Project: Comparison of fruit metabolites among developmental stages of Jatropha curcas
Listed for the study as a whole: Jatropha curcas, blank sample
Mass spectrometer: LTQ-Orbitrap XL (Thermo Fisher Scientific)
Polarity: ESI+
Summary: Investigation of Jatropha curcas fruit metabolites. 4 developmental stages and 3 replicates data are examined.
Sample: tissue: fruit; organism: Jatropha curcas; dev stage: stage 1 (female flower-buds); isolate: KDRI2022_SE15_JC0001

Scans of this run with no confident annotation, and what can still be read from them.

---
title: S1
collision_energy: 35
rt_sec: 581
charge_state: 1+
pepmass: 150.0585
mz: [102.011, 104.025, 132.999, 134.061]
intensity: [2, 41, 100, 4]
Best ion formula, uncertain: C5H12NO2S+. This scan alone may not settle the call. Much of the strong signal is not assigned to this ion.

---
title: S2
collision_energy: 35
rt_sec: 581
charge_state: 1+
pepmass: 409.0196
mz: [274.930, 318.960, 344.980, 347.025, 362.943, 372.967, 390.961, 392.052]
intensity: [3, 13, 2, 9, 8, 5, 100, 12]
Reads as inorganic or metal-containing ion. This scan alone may not settle the call.

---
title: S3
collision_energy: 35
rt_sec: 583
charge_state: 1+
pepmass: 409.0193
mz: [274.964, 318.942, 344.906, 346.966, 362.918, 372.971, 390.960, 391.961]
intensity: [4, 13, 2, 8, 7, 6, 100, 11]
Reads as inorganic or metal-containing ion. This scan alone may not settle the call.

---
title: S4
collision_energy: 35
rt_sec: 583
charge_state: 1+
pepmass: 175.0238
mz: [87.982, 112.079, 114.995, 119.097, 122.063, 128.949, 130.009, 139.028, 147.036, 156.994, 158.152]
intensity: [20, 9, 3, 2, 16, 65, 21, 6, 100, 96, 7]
Reads as inorganic or metal-containing ion. This scan alone may not settle the call.

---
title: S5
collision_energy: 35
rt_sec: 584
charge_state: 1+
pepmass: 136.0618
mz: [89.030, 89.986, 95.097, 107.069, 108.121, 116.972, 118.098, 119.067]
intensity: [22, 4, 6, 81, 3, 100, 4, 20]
Best ion formula, uncertain: C5H6N5+. Much of the strong signal is not assigned to this ion.

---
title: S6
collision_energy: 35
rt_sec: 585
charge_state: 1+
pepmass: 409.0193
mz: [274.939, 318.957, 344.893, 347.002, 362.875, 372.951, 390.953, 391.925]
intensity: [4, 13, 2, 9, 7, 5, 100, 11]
Reads as inorganic or metal-containing ion. This scan alone may not settle the call.

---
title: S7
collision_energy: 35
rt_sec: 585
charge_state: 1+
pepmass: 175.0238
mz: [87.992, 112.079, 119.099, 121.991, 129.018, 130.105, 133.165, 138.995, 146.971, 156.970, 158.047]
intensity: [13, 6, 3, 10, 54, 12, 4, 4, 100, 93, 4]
Reads as inorganic or metal-containing ion. This scan alone may not settle the call.

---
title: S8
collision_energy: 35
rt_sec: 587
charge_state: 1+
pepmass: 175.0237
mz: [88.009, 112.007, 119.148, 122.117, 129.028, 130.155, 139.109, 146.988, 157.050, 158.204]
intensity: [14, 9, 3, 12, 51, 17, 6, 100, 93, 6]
Reads as inorganic or metal-containing ion. This scan alone may not settle the call.
